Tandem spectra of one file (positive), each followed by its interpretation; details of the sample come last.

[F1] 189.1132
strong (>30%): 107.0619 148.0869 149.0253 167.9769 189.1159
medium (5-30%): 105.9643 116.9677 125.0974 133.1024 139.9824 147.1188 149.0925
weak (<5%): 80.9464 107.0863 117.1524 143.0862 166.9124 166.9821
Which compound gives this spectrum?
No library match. No confident formula. Low-mass fragments fit 148.0869 C8H10N3+. RT 299 s.

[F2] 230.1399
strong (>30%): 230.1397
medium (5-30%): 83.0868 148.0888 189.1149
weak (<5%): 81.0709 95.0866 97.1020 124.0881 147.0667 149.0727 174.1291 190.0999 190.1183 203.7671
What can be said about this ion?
Ion formula probably C12H16N5+. A better scan would help confirm this. RT 299 s.

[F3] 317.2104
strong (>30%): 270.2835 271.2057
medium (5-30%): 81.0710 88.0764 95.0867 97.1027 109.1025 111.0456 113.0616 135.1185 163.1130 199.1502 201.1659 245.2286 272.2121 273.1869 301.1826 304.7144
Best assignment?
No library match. No confident formula. Mass differences fit CH2O2 to 271.2057. Low-mass fragments fit 163.1130 C11H15O+, 88.0764 C4H10NO+. RT 299 s.

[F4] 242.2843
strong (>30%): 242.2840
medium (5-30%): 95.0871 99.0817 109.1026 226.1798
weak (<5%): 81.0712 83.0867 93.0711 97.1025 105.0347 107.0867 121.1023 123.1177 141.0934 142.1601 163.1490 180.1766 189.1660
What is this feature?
Ion formula probably C16H36N+. RT 300 s.

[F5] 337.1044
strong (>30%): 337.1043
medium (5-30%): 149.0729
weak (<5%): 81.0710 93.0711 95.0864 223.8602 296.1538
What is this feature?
Composition C18H18NaO5+; not identified further. This ion alone may not settle the call. RT 300 s.

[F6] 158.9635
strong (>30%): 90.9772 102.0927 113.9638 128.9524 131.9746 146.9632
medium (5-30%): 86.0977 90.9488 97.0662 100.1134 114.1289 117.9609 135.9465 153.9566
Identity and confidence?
Likely inorganic or metal-containing ion. Confidence 0.65. RT 301 s.

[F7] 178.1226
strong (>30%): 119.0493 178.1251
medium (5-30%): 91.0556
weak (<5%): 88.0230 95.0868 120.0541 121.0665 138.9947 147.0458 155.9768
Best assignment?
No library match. Tentative formulas, best first: C11H16NO+ 0.28. Mass differences fit C3H9N to 119.0493. RT 302 s.

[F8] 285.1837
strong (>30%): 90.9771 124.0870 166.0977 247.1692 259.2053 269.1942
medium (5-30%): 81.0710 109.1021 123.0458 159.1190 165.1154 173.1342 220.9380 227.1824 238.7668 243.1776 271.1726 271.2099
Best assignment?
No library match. No confident formula. Low-mass fragments fit 124.0870 C6H10N3+, 109.1021 C8H13+. RT 302 s.

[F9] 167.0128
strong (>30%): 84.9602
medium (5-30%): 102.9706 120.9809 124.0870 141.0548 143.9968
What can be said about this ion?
Probably not a sample metabolite as such: calcium adduct ion, CaC5H7N2O2+. Confidence 0.89. RT 302 s.

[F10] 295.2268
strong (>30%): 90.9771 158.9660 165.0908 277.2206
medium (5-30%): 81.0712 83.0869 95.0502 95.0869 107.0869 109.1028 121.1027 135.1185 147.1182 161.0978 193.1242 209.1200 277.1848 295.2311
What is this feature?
Ion formula probably C18H31O3+. RT 303 s.

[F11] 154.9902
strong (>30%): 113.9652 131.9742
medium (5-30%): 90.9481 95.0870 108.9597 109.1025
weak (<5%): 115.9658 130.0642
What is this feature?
Probably not a sample metabolite as such: iron adduct ion, FeC4H7N2O+. Confidence 0.92. RT 304 s.

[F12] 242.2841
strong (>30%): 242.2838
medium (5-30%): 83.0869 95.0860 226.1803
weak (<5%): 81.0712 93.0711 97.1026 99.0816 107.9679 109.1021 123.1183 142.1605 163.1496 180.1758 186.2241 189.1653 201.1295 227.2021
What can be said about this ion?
Ion formula probably C16H36N+. RT 305 s.

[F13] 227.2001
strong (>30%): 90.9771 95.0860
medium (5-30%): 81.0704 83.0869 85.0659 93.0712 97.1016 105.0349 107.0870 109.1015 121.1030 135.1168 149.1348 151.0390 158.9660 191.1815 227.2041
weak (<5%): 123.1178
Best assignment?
Composition C14H27O2+; not identified further. A better scan would help confirm this. RT 305 s.

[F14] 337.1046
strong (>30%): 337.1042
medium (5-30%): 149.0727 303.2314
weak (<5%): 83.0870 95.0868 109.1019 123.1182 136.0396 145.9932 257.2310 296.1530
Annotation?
Ion formula probably C18H18NaO5+. A better scan would help confirm this. RT 306 s.

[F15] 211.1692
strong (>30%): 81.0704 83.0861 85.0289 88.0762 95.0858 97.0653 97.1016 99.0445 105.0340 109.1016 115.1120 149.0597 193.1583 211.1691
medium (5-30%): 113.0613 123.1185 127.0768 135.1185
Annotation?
Likely formula C13H22O2 ([M+H]+, ion C13H23O2+). Confidence 0.82. RT 306 s.
Fragment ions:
- 211.1691 C13H23O2+ precursor
- 193.1583 C13H21O+ loss of H2O
- 115.1120 C7H15O+ loss of C6H8O
- 109.1016 C8H13+
- 99.0445 C5H7O2+
- 97.1016 C7H13+
- 97.0653 C6H9O+
- 95.0858 C7H11+
- 85.0289 C4H5O2+
- 83.0861 C6H11+
- 81.0704 C6H9+

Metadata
Source given for the study: drinking fountain
Instrument: Q Exactive
Preparation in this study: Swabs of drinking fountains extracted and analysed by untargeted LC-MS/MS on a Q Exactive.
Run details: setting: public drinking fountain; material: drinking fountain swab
Title: Wide MS Course Human Habitat Group 5
